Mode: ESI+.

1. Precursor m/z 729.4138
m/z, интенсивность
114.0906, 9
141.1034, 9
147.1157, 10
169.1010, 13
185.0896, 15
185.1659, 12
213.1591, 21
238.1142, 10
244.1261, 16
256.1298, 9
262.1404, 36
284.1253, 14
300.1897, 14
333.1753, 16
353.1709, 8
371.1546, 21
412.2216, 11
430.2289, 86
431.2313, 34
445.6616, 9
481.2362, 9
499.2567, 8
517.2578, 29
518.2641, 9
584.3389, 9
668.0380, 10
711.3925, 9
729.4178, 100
Likely formula C32H56N8O11 ([M+H]+, ion C32H57N8O11+). tR 2.8 min.
Peak formulas, by exact mass: 114.0906 = C6H12NO+ | 147.1157 = C11H15+ | 169.1010 = C13H13+ | 213.1591 = C11H21N2O2+ | 238.1142 = C6H16N5O5+ | 244.1261 = C5H18N5O6+ | 729.4178 = precursor
Ranked candidates for C32H56N8O11 [M+H]+: CC(C)CC(NC(=O)C(N)C(C)C)C(=O)NC(CO)C(=O)N1CCCC1C(=O)NC(C)C(=O)NC(CC(=O)O)C(=O)NC(CCCCN)C(=O)O (0.30) | CCC(C)C(NC(=O)C(N)C(C)C)C(=O)NC(CO)C(=O)N1CCCC1C(=O)NC(C)C(=O)NC(CC(=O)O)C(=O)NC(CCCCN)C(=O)O (in silico) (0.03) | something else (0.67)

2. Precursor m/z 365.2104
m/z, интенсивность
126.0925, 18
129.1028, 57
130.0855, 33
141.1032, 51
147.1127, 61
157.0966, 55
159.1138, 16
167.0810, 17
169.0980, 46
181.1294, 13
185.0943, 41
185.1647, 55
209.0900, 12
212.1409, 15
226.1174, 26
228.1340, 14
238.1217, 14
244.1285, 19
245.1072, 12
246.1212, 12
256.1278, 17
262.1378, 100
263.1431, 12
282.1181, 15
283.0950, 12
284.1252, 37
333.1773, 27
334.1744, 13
By mass alone: 141.1032 C7H13N2O+, 129.1028 C6H13N2O+. tR 2.8 min.

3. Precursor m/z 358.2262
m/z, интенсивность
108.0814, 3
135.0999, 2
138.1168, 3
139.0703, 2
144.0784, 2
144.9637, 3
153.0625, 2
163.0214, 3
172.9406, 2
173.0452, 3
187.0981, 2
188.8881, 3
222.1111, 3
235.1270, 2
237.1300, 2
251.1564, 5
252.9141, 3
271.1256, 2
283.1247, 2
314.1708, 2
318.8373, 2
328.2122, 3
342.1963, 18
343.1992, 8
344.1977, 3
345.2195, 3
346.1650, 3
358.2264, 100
Best ion formula, uncertain: C24H28N3+. tR 5.3 min.

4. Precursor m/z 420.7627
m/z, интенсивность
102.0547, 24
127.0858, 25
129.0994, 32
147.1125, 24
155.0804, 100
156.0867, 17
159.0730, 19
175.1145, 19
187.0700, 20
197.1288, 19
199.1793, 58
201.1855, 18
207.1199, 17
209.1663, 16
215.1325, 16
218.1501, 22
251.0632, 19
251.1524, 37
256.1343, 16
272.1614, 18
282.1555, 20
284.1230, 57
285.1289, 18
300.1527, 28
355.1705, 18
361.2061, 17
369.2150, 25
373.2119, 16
By mass alone: 102.0547 C4H8NO2+. tR 3.0 min.

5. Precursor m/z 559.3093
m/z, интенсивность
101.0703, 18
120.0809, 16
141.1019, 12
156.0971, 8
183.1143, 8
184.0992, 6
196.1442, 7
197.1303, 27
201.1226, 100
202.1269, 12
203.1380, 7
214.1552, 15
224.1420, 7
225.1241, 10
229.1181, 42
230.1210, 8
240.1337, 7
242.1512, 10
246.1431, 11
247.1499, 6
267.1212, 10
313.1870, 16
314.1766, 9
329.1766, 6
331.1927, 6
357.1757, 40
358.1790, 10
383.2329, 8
Likely formula C24H42N6O9 ([M+H]+, ion C24H43N6O9+). tR 3.0 min.
Peak formulas, by exact mass: 101.0703 = C4H9N2O+ | 120.0809 = C8H10N+ | 141.1019 = C7H13N2O+ | 196.1442 = C10H18N3O+ | 197.1303 = C15H17+ | 201.1226 = C9H17N2O3+ | 203.1380 = C9H19N2O3+ | 214.1552 = C10H20N3O2+ | 224.1420 = C16H18N+ | 225.1241 = C11H17N2O3+ | 240.1337 = C11H18N3O3+ | 246.1431 = C10H20N3O4+ | 247.1499 = C8H19N6O3+ | 329.1766 = C9H25N6O7+ | 331.1927 = C9H27N6O7+ | 357.1757 = C15H25N4O6+

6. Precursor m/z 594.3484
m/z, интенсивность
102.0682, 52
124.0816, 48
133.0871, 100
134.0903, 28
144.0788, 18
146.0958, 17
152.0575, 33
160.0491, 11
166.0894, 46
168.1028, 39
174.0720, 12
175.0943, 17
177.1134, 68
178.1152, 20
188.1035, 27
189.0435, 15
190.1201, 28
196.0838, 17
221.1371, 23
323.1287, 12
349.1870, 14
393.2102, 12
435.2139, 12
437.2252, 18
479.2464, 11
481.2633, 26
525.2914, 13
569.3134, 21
By mass alone: 168.1028 C9H14NO2+, 146.0958 C10H12N+. tR 4.2 min.

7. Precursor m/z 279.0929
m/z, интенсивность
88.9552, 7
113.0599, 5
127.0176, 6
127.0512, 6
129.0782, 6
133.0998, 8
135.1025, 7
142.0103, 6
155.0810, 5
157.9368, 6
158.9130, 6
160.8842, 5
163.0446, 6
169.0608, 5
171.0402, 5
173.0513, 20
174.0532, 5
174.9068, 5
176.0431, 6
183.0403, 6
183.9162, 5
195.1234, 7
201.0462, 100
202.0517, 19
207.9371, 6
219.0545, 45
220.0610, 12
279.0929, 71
Tentatively Triphenylphosphine oxide, O=P(c1ccccc1)(c1ccccc1)c1ccccc1 (C18H15OP, [M+H]+). Likely class: Benzene and substituted derivatives. tR 4.7 min.
Peak formulas, by exact mass: 201.0462 = C12H10OP+ (C6H6 lost) | 279.0929 = precursor
Ranked candidates for C18H15OP [M+H]+: Triphenylphosphine oxide, O=P(c1ccccc1)(c1ccccc1)c1ccccc1 (0.58) | something else (0.42)

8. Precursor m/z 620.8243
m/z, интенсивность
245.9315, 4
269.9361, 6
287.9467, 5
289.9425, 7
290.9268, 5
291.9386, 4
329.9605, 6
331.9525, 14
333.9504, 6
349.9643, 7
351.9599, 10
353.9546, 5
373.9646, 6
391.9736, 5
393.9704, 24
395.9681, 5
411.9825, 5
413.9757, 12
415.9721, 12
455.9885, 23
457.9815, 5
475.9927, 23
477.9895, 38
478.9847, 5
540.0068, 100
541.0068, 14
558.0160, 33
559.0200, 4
Reads as inorganic or metal-containing ion. tR 2.5 min.

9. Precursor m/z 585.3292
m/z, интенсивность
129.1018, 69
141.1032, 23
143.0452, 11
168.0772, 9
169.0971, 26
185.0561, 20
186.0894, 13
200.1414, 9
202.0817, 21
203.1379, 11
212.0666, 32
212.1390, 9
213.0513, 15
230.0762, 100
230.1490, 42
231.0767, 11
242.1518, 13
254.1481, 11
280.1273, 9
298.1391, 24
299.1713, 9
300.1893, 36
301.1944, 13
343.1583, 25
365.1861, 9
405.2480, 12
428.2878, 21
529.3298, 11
By mass alone: 141.1032 C7H13N2O+. tR 3.0 min.

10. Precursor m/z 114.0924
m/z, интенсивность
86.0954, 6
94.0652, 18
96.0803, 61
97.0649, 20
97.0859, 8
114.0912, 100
Likely formula C6H11NO ([M+H]+, ion C6H12NO+). tR 2.8 min.
Peak formulas, by exact mass: 86.0954 = C5H12N+ (CO lost) | 96.0803 = C6H10N+ (H2O lost) | 97.0649 = C6H9O+ (NH3 lost) | 114.0912 = precursor

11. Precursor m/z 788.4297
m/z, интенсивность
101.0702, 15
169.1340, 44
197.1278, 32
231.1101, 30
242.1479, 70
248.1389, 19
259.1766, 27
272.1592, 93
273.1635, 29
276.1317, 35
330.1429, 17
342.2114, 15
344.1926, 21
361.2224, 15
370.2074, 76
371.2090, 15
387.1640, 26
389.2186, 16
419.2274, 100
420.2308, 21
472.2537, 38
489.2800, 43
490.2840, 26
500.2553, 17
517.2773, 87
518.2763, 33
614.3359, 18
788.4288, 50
Best ion formula, uncertain: C37H58N9O10+. tR 3.3 min.
Peak formulas, by exact mass: 101.0702 = C4H9N2O+ | 169.1340 = C9H17N2O+ | 197.1278 = C10H17N2O2+ | 248.1389 = C13H18N3O2+ | 259.1766 = C11H23N4O3+ | 788.4288 = precursor

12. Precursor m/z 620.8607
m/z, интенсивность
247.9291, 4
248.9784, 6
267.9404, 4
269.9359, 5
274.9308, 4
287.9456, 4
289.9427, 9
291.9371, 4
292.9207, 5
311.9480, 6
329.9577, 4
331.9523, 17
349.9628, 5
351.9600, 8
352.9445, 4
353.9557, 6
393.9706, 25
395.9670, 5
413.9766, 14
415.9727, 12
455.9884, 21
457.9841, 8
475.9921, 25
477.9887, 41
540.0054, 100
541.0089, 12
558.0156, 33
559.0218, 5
Reads as inorganic or metal-containing ion. tR 2.5 min.

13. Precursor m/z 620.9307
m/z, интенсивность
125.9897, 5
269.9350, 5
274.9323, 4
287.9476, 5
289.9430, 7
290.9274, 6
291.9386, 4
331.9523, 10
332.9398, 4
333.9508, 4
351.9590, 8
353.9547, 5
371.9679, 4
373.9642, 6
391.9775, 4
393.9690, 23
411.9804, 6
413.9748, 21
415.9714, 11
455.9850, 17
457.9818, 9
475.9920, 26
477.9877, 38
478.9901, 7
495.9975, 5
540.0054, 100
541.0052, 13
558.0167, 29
Reads as inorganic or metal-containing ion. tR 1.9 min.

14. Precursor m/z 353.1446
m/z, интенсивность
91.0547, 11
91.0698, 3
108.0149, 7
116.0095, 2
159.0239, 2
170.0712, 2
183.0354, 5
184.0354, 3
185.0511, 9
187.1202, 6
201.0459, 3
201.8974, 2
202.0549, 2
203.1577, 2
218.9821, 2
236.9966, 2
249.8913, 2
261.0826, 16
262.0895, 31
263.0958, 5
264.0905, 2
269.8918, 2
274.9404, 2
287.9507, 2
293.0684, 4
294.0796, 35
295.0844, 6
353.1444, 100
The ion is C25H22P+. tR 4.6 min.

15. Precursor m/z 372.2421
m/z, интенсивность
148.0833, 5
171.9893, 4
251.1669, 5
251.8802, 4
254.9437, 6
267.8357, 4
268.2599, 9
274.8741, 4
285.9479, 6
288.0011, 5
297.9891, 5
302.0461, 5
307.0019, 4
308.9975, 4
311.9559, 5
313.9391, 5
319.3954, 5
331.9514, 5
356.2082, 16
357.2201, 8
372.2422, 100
Best ion formula, uncertain: C25H30N3+. tR 5.8 min.

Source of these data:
Organism or sample type: Homo sapiens
Instrument: maXis
Preparation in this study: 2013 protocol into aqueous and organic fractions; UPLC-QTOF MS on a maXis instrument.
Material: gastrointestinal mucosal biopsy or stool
Method: organic extract, maXis
Data set: Human dataset
